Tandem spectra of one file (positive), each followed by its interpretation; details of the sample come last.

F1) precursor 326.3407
strong (>30%): 256.261 [C16H34NO+ loss of C5H10] 326.343 [precursor]
medium (5-30%): 121.065 142.104 257.279 284.290
Call: [M+H]+ of C21H43NO; probably amylamine-C16:0, CCCCCCCCCCCCCCCC(=O)NCCCCC or a near isomer. Confidence 0.82. RT = 575 s.
Structure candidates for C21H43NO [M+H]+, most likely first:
0.08 amylamine-C16:0, CCCCCCCCCCCCCCCC(=O)NCCCCC
0.05 N-pentan-3-ylhexadecanamide, CCCCCCCCCCCCCCCC(=O)NC(CC)CC
0.04 N-(3-methylbutan-2-yl)hexadecanamide, CCCCCCCCCCCCCCCC(=O)NC(C)C(C)C
0.83 something else

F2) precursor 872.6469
strong (>30%): 184.073
medium (5-30%): 815.585 817.612 [C49H86O7P+ loss of C3H5N] 872.652 [precursor]
weak (<5%): 813.573 [C49H82O7P+ loss of C3H9N]
Call: Tentative composition C52H91NO7P+. A better scan would help confirm this. Confidence 0.71. RT = 579 s

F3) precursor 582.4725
strong (>30%): 368.352 [C23H46NO2+]
medium (5-30%): 102.091 [C5H12NO+] 123.116 [C9H15+] 311.293 [C20H39O2+] 369.353 582.473 [precursor]
weak (<5%): 312.298 394.364 [C25H48NO2+ loss of C9H16O4]
Call: The ion is C34H64NO6+. A better scan would help confirm this. Confidence 0.91. RT = 581 s

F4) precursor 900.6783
strong (>30%): 184.072
medium (5-30%): 839.587 840.591 841.620 898.652 898.690 900.687 [precursor]
weak (<5%): 842.607 [C50H85NO7P+ loss of C4H10]
Call: Tentative composition C54H95NO7P+. A better scan would help confirm this. Confidence 0.72. RT = 587 s

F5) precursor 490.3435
strong (>30%): 305.130 [C17H22O3P+ loss of C12H27N] 361.192 [C21H30O3P+ loss of C8H19N]
medium (5-30%): 249.067 362.195 417.254 [C25H38O3P+ loss of C4H11N] 418.259 473.315 [C29H46O3P+ loss of NH3]
weak (<5%): 306.131
Call: Tentative composition C29H49NO3P+. Likely class: Benzene and substituted derivatives. A better scan would help confirm this. Confidence 0.77. RT = 588 s.
Structure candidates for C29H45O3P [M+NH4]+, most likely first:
0.29 bis(2,4-ditert-butylphenyl) methyl phosphite, COP(Oc1ccc(C(C)(C)C)cc1C(C)(C)C)Oc1ccc(C(C)(C)C)cc1C(C)(C)C
0.08 CC(C)(C)c1ccc(OP(C)(=O)Oc2ccc(C(C)(C)C)cc2C(C)(C)C)c(C(C)(C)C)c1
0.63 something else

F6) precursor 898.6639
strong (>30%): 184.073 898.670 [precursor]
medium (5-30%): 124.997 146.979 153.162 284.164 693.615 695.622 713.595 716.604 [C45H83NO3P+ loss of C9H10O4] 782.579 [C48H81NO5P+ loss of C6H12O2] 837.570 839.599 [C51H84O7P+ loss of C3H9N] 840.591 [C50H83NO7P+ loss of C4H10] 841.602 [C51H86O7P+ loss of C3H7N] 842.615 896.656 896.726
Call: A weak lead: PC 46:7, C54H94NO8P, [M+H-H2O]+. A better scan would help confirm this. Confidence 0.69. RT = 593 s

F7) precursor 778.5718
strong (>30%): 184.073
medium (5-30%): 185.076 361.273 [C23H37O3+] 387.289 [C25H39O3+] 389.305 [C25H41O3+] 774.635
weak (<5%): 146.982 186.078 599.499 [C39H67O4+ loss of C6H14NO3P] 775.637
Call: Ion C45H81NO7P+, likely [M+H]+ of C45H80NO7P; structure open. Confidence 0.75. RT = 595 s

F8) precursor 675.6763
strong (>30%): 303.303 321.314 [C22H41O+] 338.341 [C22H44NO+] 339.343
medium (5-30%): 107.088 111.117 [C8H15+] 125.132 [C9H17+] 128.108 137.134 [C10H17+] 184.069 184.170 [C11H22NO+] 199.187 227.217 264.269 [C18H34N+] 282.275 340.349 403.334 515.372
Call: The ion is C44H87N2O2+. A better scan would help confirm this. Confidence 0.95. RT = 596 s

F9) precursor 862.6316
strong (>30%): 184.072
medium (5-30%): 185.076 264.268 [C18H34N+] 389.305 [C25H41O3+] 502.494 [C34H64NO+] 520.508 [C34H66NO2+] 521.514 603.527 605.536 680.564 794.578 [C49H81NO5P+ loss of CH8O3] 860.608
weak (<5%): 209.018 331.232 679.542 845.605 [C50H86O8P+ loss of NH3]
Call: Ion C50H89NO8P+, likely [M+H]+ of C50H88NO8P; structure open. Confidence 0.72. RT = 598 s

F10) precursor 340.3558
strong (>30%): 284.293 [C18H38NO+ loss of C4H8] 340.356 [precursor]
medium (5-30%): 102.094 114.092 [C6H12NO+] 116.104 144.136 172.165 228.234 285.296
weak (<5%): 172.107 284.354
Call: Ion C22H46NO+, likely [M+H]+ of C22H45NO; structure open. A better scan would help confirm this. Confidence 0.74. RT = 601 s.
Structure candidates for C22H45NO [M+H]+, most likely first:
0.31 N-butyloctadecanamide, CCCCCCCCCCCCCCCCCC(=O)NCCCC
0.69 something else

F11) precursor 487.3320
strong (>30%): 319.143 [C18H24O3P+ loss of C12H24] 320.146 375.208 [C22H32O3P+ loss of C8H16]
medium (5-30%): 109.099 139.080 181.087 184.069 263.092 264.075 270.305 272.155 319.179 321.146 376.167 376.212 431.300 432.280 485.245
Call: Ion C30H48O3P+, likely [M+H]+ of C30H47O3P; structure open. Likely class: Benzene and substituted derivatives. A better scan would help confirm this. Confidence 0.76. RT = 604 s.
Structure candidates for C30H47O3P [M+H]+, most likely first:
0.10 CCP(=O)(Oc1ccc(C(C)(C)C)cc1C(C)(C)C)Oc1ccc(C(C)(C)C)cc1C(C)(C)C (in silico)
0.04 bis(2,4-ditert-butylphenyl) ethyl phosphite, CCOP(Oc1ccc(C(C)(C)C)cc1C(C)(C)C)Oc1ccc(C(C)(C)C)cc1C(C)(C)C
0.03 bis(2,4-ditert-butyl-6-methylphenyl) hydrogen phosphite, Cc1cc(C(C)(C)C)cc(C(C)(C)C)c1OP(O)Oc1c(C)cc(C(C)(C)C)cc1C(C)(C)C
0.83 something else

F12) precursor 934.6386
strong (>30%): 415.174 [C23H27O7+] 471.237 [C27H35O7+] 527.299 [C31H43O7+] 528.302 581.238 [C32H37O10+] 637.299 [C36H45O10+] 638.306 693.362 [C40H53O10+] 694.363 731.416 749.423 [C44H61O10+ loss of C12H27N] 750.432
medium (5-30%): 472.240 582.240 583.362 [C35H51O7+] 639.423 [C39H59O7+] 675.353 934.644 [precursor]
Call: Tentative composition C56H88NO10+. Another ion of the same compound would help confirm this. Confidence 0.57. RT = 608 s

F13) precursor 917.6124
strong (>30%): 415.175 [C23H27O7+] 471.236 [C27H35O7+] 527.298 [C31H43O7+] 581.235 [C32H37O10+] 637.300 [C36H45O10+]
medium (5-30%): 259.169 [C17H23O2+] 416.179 472.240 528.304 563.229 [C32H35O9+] 582.244 619.290 [C36H43O9+] 638.304 675.349 [C40H51O9+] 676.357 693.363 [C40H53O10+] 694.369 731.415 [C44H59O9+ loss of C12H26O]
Call: Tentatively CC(C)(C)c1cc(CCC(=O)OCC(CO)(COC(=O)CCc2cc(C(C)(C)C)c(O)c(C(C)(C)C)c2)COC(=O)CCc2cc(C(C)(C)C)c(O)c(C(C)(C)C)c2)cc(C(C)(C)C)c1O (C56H84O10, [M+H]+). A better scan would help confirm this. Confidence 0.68. RT = 608 s.
Structure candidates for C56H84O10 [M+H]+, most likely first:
0.68 CC(C)(C)c1cc(CCC(=O)OCC(CO)(COC(=O)CCc2cc(C(C)(C)C)c(O)c(C(C)(C)C)c2)COC(=O)CCc2cc(C(C)(C)C)c(O)c(C(C)(C)C)c2)cc(C(C)(C)C)c1O
0.32 something else

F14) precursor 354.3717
strong (>30%): 284.294 [C18H38NO+ loss of C5H10] 354.370 [precursor]
medium (5-30%): 88.077 102.092 [C5H12NO+] 116.106 [C6H14NO+] 285.298 286.301
weak (<5%): 184.072
Call: Ion C23H48NO+, likely [M+H]+ of C23H47NO; structure open. A better scan would help confirm this. Confidence 0.91. RT = 616 s.
Structure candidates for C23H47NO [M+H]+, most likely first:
0.06 N-(3-methylbutyl)octadecanamide, CCCCCCCCCCCCCCCCCC(=O)NCCC(C)C
0.04 amylamine-C18:0, CCCCCCCCCCCCCCCCCC(=O)NCCCCC
0.90 something else

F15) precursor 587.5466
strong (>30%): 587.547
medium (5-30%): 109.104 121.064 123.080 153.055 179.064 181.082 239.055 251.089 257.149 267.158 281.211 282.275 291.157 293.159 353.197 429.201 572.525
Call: Tentative composition C36H72N2NaO2+. Another ion of the same compound would help confirm this. RT = 621 s

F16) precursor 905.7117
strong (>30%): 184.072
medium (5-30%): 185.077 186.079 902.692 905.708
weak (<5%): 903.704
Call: A weak lead: SM 48:6;O3, C53H97N2O7P, [M+H]+. Confidence 0.58. RT = 625 s

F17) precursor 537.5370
strong (>30%): 282.279 [C18H36NO+]
medium (5-30%): 95.085 [C7H11+] 163.069 211.145 225.075 281.292 283.285 291.121 299.308 300.304
weak (<5%): 99.047 110.071 123.039 181.084 284.288 364.149 396.387 479.415
Call: Ion C34H69N2O2+, likely [M+H]+ of C34H68N2O2; structure open. A better scan would help confirm this. Confidence 0.76. RT = 629 s.
Structure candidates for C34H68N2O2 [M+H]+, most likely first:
0.15 N-[2-(hexadecanoylamino)ethyl]hexadecanamide, CCCCCCCCCCCCCCCC(=O)NCCNC(=O)CCCCCCCCCCCCCCC
0.03 2-hexyl-N-[2-(2-hexyldecanoylamino)ethyl]decanamide, CCCCCCCCC(CCCCCC)C(=O)NCCNC(=O)C(CCCCCC)CCCCCCCC
0.82 something else

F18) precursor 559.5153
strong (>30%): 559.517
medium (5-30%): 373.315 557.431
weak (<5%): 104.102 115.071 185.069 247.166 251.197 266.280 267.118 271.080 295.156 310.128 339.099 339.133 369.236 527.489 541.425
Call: Tentative composition C34H68N2NaO2+. Another ion of the same compound would help confirm this. RT = 630 s

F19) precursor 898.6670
strong (>30%): 184.072 898.674 [precursor]
medium (5-30%): 111.119 146.983 [C4H4O4P+] 185.077 235.096 [C13H15O4+] 269.234 313.161 [C23H21O+] 386.219 469.299 716.602 832.597 [C52H83NO5P+ loss of C2H10O2] 839.599 [C51H84O7P+ loss of C3H9N] 840.596 841.611 [C51H86O7P+ loss of C3H7N] 842.605 [C50H85NO7P+ loss of C4H8] 895.651 896.673
Call: Tentative composition C54H93NO7P+. A better scan would help confirm this. Confidence 0.72. RT = 630 s

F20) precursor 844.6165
strong (>30%): 184.072
medium (5-30%): 146.981 [C2H5NaO4P+] 185.077 783.527 784.518 786.557 789.573 842.600 844.609 [precursor]
Call: Tentative composition C48H88NNaO7P+. Confidence 0.52. RT = 631 s

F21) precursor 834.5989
strong (>30%): 184.073 834.598 [precursor]
medium (5-30%): 146.981 186.076 361.272 [C23H37O3+] 651.529 775.524 [C45H76O8P+ loss of C3H9N] 776.529 776.589 [C46H83NO6P+ loss of C2H2O2] 832.581 832.656
weak (<5%): 185.075 650.500 652.546 777.592 778.604 [C46H85NO6P+ loss of C2O2]
Call: Ion C48H85NO8P+, likely [M+H]+ of C48H84NO8P; structure open. Likely class: Glycerophospholipids. Confidence 0.82. RT = 633 s

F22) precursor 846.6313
strong (>30%): 184.073
medium (5-30%): 789.580 [C47H82O7P+ loss of C3H7N] 791.589 [C47H84O7P+ loss of C3H5N] 844.621 846.624
Call: Ion C50H89NO7P+, likely [M+H]+ of C50H88NO7P; structure open. A better scan would help confirm this. Confidence 0.73. RT = 635 s

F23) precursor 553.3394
strong (>30%): 497.277 [C28H43NaO4P+ loss of C4H8] 498.280
medium (5-30%): 441.215 [C24H35NaO4P+ loss of C8H16] 442.221 550.623
weak (<5%): 499.283
Call: Ion C32H51NaO4P+, likely [M+Na]+ of C32H51O4P; structure open. Another ion of the same compound would help confirm this. Confidence 0.79. RT = 636 s

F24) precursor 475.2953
strong (>30%): 251.045 [C12H12O4P+] 307.109 [C16H20O4P+ loss of C12H24] 363.169 [C20H28O4P+ loss of C8H16]
medium (5-30%): 252.051 253.054 308.111
weak (<5%): 364.171
Call: Ion C28H44O4P+, likely [M+H]+ of C28H43O4P; structure open. Likely class: Organic phosphoric acids and derivatives. Confidence 0.87. RT = 637 s.
Structure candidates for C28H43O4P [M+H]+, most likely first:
0.30 bis(2,4-ditert-butylphenyl) hydrogen phosphate, CC(C)(C)c1ccc(OP(=O)(O)Oc2ccc(C(C)(C)C)cc2C(C)(C)C)c(C(C)(C)C)c1
0.07 bis(2,6-ditert-butylphenyl) hydrogen phosphate, CC(C)(C)c1cccc(C(C)(C)C)c1OP(=O)(O)Oc1c(C(C)(C)C)cccc1C(C)(C)C
0.04 CC(C)(C)CC(C)(C)c1ccc(OP(=O)(O)Oc2ccc(C(C)(C)CC(C)(C)C)cc2)cc1
0.03 bis(3,5-ditert-butylphenyl) hydrogen phosphate, CC(C)(C)c1cc(OP(=O)(O)Oc2cc(C(C)(C)C)cc(C(C)(C)C)c2)cc(C(C)(C)C)c1
0.56 something else

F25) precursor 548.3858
strong (>30%): 307.110 [C16H20O4P+] 363.171 [C20H28O4P+ loss of C12H27N] 419.232 [C24H36O4P+ loss of C8H19N]
medium (5-30%): 251.047 308.110 364.174 420.233 475.296 [C28H44O4P+ loss of C4H11N]
Call: Ion C32H55NO4P+, likely [M+NH4]+ of C32H51O4P; structure open. Confidence 0.83. RT = 637 s.
Structure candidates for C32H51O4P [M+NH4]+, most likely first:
0.13 CCCCOP(=O)(Oc1ccc(C(C)(C)C)cc1C(C)(C)C)Oc1ccc(C(C)(C)C)cc1C(C)(C)C (in silico)
0.87 something else

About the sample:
Sample origin: Homo sapiens
MS platform: maXis
Study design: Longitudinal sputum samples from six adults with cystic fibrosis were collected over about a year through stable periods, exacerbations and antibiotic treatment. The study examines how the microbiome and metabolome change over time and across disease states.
Extract: ethyl acetate and methanol
Clinical group: cystic fibrosis
Method: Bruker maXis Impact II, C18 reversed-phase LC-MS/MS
Material: sputum
Title: Longitudinal CF Sputum Samples
Repository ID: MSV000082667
